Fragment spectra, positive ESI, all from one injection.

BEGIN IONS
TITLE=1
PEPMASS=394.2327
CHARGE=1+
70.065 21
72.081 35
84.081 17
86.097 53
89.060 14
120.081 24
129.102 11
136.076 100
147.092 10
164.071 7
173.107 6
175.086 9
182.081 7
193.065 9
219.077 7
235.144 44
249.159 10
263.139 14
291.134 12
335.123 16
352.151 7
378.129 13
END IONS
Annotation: Likely formula C20H31N3O5 ([M+H]+, ion C20H32N3O5+). Retention time: 2.8 min.
Chance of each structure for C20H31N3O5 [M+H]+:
- Tyr-Val-Leu, CC(C)CC(NC(=O)C(NC(=O)C(N)Cc1ccc(O)cc1)C(C)C)C(=O)O, p=0.07
- Val-Tyr-Ile, CCC(C)C(NC(=O)C(Cc1ccc(O)cc1)NC(=O)C(N)C(C)C)C(=O)O, p=0.03
- other, p=0.90
Peak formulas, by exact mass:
- 291.134: C15H19N2O4+
- 263.139: C14H19N2O3+
- 249.159: C14H21N2O2+
- 235.144: C13H19N2O2+
- 219.077: C11H11N2O3+
- 193.065: C14H9O+
- 182.081: C9H12NO3+
- 175.086: C10H11N2O+
- 173.107: C11H13N2+
- 164.071: C9H10NO2+
- 147.092: C9H11N2+
- 136.076: C8H10NO+
- 129.102: C6H13N2O+
- 120.081: C8H10N+
- 86.097: C5H12N+
- 84.081: C5H10N+
- 72.081: C4H10N+
- 70.065: C4H8N+

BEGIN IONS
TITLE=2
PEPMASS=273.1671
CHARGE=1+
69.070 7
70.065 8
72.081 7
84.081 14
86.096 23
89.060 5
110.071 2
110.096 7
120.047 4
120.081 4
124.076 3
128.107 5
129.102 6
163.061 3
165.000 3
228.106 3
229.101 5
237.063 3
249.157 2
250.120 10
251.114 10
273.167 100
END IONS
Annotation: Low-mass fragments fit 129.102 C6H13N2O+, 128.107 C7H14NO+, 124.076 C7H10NO+, 120.081 C8H10N+, 110.096 C7H12N+, 110.071 C5H8N3+, 89.060 C4H9O2+, 86.096 C5H12N+, 84.081 C5H10N+, 72.081 C4H10N+, 70.065 C4H8N+, 69.070 C5H9+. Commonly read as 120.081 (phenylalanine immonium), 89.060 (polyethylene glycol unit), 86.096 (leucine or isoleucine immonium), though other structures fit. No confident formula. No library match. Retention time: 2.8 min.

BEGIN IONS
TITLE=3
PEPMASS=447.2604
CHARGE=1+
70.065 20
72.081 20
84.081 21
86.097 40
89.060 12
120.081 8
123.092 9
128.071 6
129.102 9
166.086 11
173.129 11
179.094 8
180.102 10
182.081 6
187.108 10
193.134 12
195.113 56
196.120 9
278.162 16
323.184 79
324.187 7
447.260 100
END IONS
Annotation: Ion formula probably C23H35N4O5+. This spectrum alone may not be enough to confirm it. Retention time: 2.9 min.
Peak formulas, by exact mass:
- 447.260: C23H35N4O5+ (precursor)
- 278.162: C15H22N2O3+•
- 196.120: C10H16N2O2+•
- 195.113: C10H15N2O2+
- 193.134: C11H17N2O+
- 187.108: C8H15N2O3+
- 182.081: C9H12NO3+
- 180.102: C10H14NO2+
- 179.094: C10H13NO2+•
- 173.129: C8H17N2O2+
- 166.086: C9H12NO2+
- 129.102: C6H13N2O+
- 128.071: C6H10NO2+
- 123.092: C7H11N2+
- 120.081: C8H10N+
- 86.097: C5H12N+
- 84.081: C5H10N+
- 72.081: C4H10N+
- 70.065: C4H8N+

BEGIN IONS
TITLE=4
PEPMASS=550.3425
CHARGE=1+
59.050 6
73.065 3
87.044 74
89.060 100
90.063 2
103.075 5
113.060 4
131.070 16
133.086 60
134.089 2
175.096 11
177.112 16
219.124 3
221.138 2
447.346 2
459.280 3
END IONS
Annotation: Likely formula C23H48O13 ([M+NH4]+, ion C23H52NO13+). Retention time: 2.9 min.
Peak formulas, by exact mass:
- 177.112: C8H17O4+
- 175.096: C8H15O4+
- 131.070: C6H11O3+
- 113.060: C6H9O2+
- 103.075: C5H11O2+
- 89.060: C4H9O2+
- 87.044: C4H7O2+
- 59.050: C3H7O+

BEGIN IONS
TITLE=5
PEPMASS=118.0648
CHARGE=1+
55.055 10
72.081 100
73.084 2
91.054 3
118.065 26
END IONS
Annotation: Ion formula C8H8N+; adduct and structure open. Much of the strong signal is not assigned to this ion. Retention time: 2.9 min.

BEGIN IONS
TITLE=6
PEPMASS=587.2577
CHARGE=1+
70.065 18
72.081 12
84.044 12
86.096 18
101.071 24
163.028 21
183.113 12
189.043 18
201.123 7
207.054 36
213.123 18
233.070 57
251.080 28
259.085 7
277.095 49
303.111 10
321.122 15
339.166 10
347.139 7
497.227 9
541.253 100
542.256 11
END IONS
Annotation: Mass differences fit CH2O2 to 541.253. Low-mass fragments fit 101.071 C4H9N2O+, 86.096 C5H12N+, 84.044 C4H6NO+, 72.081 C4H10N+, 70.065 C4H8N+. Commonly read as 86.096 (leucine or isoleucine immonium), 70.065 (proline immonium), though other structures fit. No confident formula. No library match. Retention time: 2.8 min.

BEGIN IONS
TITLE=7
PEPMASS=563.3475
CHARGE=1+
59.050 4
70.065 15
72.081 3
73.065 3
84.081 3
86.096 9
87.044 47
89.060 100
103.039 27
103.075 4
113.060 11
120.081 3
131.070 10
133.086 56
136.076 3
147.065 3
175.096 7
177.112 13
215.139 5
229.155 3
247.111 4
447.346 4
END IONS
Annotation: Low-mass fragments fit 131.070 C6H11O3+, 113.060 C6H9O2+, 103.039 C4H7O3+, 89.060 C4H9O2+, 87.044 C4H7O2+, 86.096 C5H12N+, 70.065 C4H8N+. Commonly read as 89.060 (polyethylene glycol unit), though other structures fit. No confident formula. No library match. Retention time: 2.9 min.

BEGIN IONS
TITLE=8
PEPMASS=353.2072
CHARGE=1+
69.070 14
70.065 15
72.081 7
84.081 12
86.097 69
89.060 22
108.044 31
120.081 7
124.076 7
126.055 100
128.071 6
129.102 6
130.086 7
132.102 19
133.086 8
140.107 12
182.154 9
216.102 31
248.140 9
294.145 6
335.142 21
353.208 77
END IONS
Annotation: Tentative formulas, best first: C18H29N2O5+ (score 0.90, explains 88%). The first would be C18H28N2O5 as [M+H]+. Under C18H29N2O5+: peaks explained: 182.154 C11H20NO+, 140.107 C8H14NO+, 132.102 C6H14NO2+, 130.086 C6H12NO2+, 129.102 C6H13N2O+, 128.071 C6H10NO2+, 126.055 C6H8NO2+, 124.076 C7H10NO+, 120.081 C8H10N+, 108.044 C6H6NO+, 86.097 C5H12N+, 84.081 C5H10N+, 72.081 C4H10N+, 70.065 C4H8N+, 69.070 C5H9+. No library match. Retention time: 2.8 min.

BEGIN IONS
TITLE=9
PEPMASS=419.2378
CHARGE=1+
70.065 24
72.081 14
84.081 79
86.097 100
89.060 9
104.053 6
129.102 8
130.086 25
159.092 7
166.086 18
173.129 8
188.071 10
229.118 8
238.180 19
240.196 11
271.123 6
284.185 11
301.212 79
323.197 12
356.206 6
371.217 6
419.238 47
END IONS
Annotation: Tentative formulas, best first: C19H35N2O8+ (score 0.50, explains 94%). Under C19H35N2O8+: peaks explained: 371.217 C18H31N2O6+, 356.206 C18H30NO6+, 323.197 C17H27N2O4+, 301.212 C15H29N2O4+, 284.185 C15H26NO4+, 240.196 C14H26NO2+, 238.180 C14H24NO2+, 229.118 C10H17N2O4+, 188.071 C11H10NO2+, 173.129 C8H17N2O2+, 166.086 C9H12NO2+, 159.092 C10H11N2+, 130.086 C6H12NO2+, 129.102 C6H13N2O+, 89.060 C4H9O2+, 86.097 C5H12N+, 84.081 C5H10N+, 72.081 C4H10N+, 70.065 C4H8N+. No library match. Retention time: 2.8 min.

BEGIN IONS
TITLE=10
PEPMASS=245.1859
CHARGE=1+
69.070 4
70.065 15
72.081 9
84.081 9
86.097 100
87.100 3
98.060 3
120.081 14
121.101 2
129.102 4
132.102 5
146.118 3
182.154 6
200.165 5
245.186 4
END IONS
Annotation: [M+H]+ of C12H24N2O3; probably H-Leu-Ile-OH, CCC(C)C(NC(=O)C(N)CC(C)C)C(=O)O or a near isomer. Class: Carboxylic acids and derivatives. Retention time: 2.8 min.
Chance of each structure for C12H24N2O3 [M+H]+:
- H-Leu-Ile-OH, CCC(C)C(NC(=O)C(N)CC(C)C)C(=O)O, p=0.10
- Leucylleucine, CC(C)CC(N)C(=O)NC(CC(C)C)C(=O)O, p=0.05
- H-Ile-Leu-OH, CCC(C)C(N)C(=O)NC(CC(C)C)C(=O)O, p=0.05
- Isoleucylisoleucine, CCC(C)C(N)C(=O)NC(C(=O)O)C(C)CC, p=0.04
- other, p=0.76
Peak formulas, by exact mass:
- 245.186: C12H25N2O3+ (precursor)
- 200.165: C11H22NO2+
- 182.154: C11H20NO+
- 132.102: C6H14NO2+
- 129.102: C6H13N2O+
- 120.081: C8H10N+
- 86.097: C5H12N+
- 84.081: C5H10N+
- 72.081: C4H10N+
- 70.065: C4H8N+
- 69.070: C5H9+

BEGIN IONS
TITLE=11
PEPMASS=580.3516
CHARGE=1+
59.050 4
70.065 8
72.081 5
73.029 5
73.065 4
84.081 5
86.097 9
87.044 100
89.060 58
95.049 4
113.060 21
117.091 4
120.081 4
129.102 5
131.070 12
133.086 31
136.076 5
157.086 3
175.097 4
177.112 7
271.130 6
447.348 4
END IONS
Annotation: Ion formula probably C24H54NO14+. Class: Organooxygen compounds. Retention time: 2.8 min.
Chance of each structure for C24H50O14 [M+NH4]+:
- OCCOCCOCCOCCOCCOCCOCCOCCOCCOCCOCCOCCOO, p=0.20
- OCCOCCOCCOCCOCCOCCOOCCOCCOCCOCCOCCOCCO, p=0.04
- other, p=0.76
Peak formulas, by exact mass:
- 177.112: C8H17O4+
- 175.097: C8H15O4+
- 131.070: C6H11O3+
- 117.091: C6H13O2+
- 113.060: C6H9O2+
- 95.049: C6H7O+
- 89.060: C4H9O2+
- 87.044: C4H7O2+
- 73.065: C4H9O+
- 73.029: C3H5O2+

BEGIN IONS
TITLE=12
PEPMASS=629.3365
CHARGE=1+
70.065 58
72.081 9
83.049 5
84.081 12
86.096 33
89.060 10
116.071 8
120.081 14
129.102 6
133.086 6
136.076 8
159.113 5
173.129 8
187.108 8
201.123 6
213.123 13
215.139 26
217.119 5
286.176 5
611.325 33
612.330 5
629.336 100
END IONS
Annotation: Mass differences fit H2O to 611.325. Low-mass fragments fit 173.129 C8H17N2O2+, 136.076 C8H10NO+, 120.081 C8H10N+, 116.071 C5H10NO2+, 89.060 C4H9O2+, 86.096 C5H12N+, 84.081 C5H10N+, 83.049 C5H7O+, 72.081 C4H10N+, 70.065 C4H8N+. Commonly read as 120.081 (phenylalanine immonium), 89.060 (polyethylene glycol unit), 86.096 (leucine or isoleucine immonium), though other structures fit. No confident formula. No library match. Retention time: 2.9 min.

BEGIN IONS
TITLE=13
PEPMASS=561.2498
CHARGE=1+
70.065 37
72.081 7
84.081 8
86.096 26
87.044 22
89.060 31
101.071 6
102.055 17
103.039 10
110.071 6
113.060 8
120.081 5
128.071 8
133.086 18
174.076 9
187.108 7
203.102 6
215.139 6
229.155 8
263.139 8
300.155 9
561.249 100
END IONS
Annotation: Low-mass fragments fit 128.071 C6H10NO2+, 120.081 C8H10N+, 110.071 C5H8N3+, 103.039 C4H7O3+, 102.055 C4H8NO2+, 101.071 C4H9N2O+, 89.060 C4H9O2+, 87.044 C4H7O2+, 86.096 C5H12N+, 84.081 C5H10N+, 72.081 C4H10N+, 70.065 C4H8N+. Commonly read as 110.071 (histidine immonium), 89.060 (polyethylene glycol unit), 86.096 (leucine or isoleucine immonium), though other structures fit. Tentative formulas, best first: C21H41N2O15+ (score 0.33, explains 92%); C22H37N6O11+ (score 0.08, explains 100%). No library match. Retention time: 2.9 min.

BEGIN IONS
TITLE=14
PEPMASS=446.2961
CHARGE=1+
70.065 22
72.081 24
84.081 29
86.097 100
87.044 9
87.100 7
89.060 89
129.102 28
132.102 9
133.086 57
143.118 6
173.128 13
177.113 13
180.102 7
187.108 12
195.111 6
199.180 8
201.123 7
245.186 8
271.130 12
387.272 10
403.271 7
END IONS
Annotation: Likely formula C20H36N4O6 ([M+NH4]+, ion C20H40N5O6+). Retention time: 2.8 min.
Peak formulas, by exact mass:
- 271.130: C12H19N2O5+
- 245.186: C12H25N2O3+
- 201.123: C9H17N2O3+
- 199.180: C11H23N2O+
- 187.108: C8H15N2O3+
- 180.102: C10H14NO2+
- 173.128: C8H17N2O2+
- 143.118: C7H15N2O+
- 132.102: C6H14NO2+
- 129.102: C6H13N2O+
- 89.060: C4H9O2+
- 87.044: C4H7O2+
- 86.097: C5H12N+
- 84.081: C5H10N+
- 72.081: C4H10N+
- 70.065: C4H8N+

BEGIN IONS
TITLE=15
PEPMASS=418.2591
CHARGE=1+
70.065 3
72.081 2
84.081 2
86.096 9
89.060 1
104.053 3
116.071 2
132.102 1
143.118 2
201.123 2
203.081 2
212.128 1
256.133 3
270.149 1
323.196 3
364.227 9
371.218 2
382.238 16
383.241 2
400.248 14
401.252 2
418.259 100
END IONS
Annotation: Likely formula C24H35NO5 ([M+H]+, ion C24H36NO5+). Retention time: 2.8 min.
Chance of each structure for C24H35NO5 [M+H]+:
- Aspochalasin T, CC1=CC2C=C(C)C(C)C3C(CC(C)C)NC(=O)C23C(=O)CC(O)C(=O)C(O)CC1, p=0.14
- CC1=C(C)C2C(CC(C)C)NC(=O)C23C(=O)CC2C4OC(C)(CCC4O)C2C3C1O, p=0.10
- other, p=0.76
Peak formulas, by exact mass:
- 418.259: C24H36NO5+ (precursor)
- 400.248: C24H34NO4+
- 382.238: C24H32NO3+
- 364.227: C24H30NO2+
- 270.149: C17H20NO2+
- 256.133: C16H18NO2+
- 212.128: C11H18NO3+
- 132.102: C6H14NO2+
- 116.071: C5H10NO2+
- 86.096: C5H12N+
- 84.081: C5H10N+
- 72.081: C4H10N+
- 70.065: C4H8N+

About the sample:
Species: Homo sapiens
MS platform: Q Exactive
Study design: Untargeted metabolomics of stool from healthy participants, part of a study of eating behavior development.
Extract: ethanol-water (9:1)
Material: stool
Method: C18 RP-UHPLC, Q Exactive, positive mode
Clinical group: healthy
Study: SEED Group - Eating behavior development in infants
Tags: Metabolomics
